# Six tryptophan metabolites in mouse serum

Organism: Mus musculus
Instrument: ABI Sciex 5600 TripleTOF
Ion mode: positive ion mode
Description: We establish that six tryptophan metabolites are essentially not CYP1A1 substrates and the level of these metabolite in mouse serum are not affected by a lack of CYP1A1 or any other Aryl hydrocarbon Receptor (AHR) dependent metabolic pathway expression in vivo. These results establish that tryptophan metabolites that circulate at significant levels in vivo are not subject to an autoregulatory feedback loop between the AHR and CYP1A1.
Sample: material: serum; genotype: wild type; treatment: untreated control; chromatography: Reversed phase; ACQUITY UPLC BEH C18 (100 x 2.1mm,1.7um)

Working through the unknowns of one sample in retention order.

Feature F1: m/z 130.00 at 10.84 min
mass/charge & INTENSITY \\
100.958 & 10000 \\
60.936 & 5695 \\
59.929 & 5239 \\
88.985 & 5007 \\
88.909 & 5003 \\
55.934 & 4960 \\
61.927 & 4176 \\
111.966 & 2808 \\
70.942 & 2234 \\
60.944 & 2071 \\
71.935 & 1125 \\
Likely inorganic or metal-containing ion.

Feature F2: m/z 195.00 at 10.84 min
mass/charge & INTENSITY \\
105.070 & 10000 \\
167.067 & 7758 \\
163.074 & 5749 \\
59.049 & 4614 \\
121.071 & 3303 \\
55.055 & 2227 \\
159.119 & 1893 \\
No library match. Formula: undetermined.

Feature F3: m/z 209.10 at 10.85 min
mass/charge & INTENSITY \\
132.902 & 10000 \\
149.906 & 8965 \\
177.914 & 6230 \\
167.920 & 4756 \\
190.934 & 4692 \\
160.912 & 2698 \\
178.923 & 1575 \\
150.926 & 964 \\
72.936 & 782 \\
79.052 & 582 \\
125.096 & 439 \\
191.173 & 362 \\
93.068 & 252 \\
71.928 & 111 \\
Likely inorganic or metal-containing ion.

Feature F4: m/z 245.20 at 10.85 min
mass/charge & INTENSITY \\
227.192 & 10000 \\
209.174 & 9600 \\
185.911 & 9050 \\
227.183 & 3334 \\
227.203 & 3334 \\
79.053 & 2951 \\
Likely inorganic or metal-containing ion. A better scan would help confirm this.

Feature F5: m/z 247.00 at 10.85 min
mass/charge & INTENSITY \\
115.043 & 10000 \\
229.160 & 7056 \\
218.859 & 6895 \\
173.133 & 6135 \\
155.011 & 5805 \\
Likely inorganic or metal-containing ion. A better scan would help confirm this.

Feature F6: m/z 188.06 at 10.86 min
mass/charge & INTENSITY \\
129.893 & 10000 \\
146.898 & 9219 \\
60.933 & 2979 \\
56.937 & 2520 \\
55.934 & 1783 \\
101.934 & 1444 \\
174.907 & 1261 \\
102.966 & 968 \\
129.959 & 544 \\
Likely inorganic or metal-containing ion.

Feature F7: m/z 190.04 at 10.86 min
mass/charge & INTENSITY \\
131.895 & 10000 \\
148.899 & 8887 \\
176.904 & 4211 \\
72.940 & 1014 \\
Likely inorganic or metal-containing ion.

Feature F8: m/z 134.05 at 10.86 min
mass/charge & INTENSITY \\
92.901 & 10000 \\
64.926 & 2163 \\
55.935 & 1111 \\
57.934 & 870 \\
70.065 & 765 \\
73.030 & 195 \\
Likely inorganic or metal-containing ion.
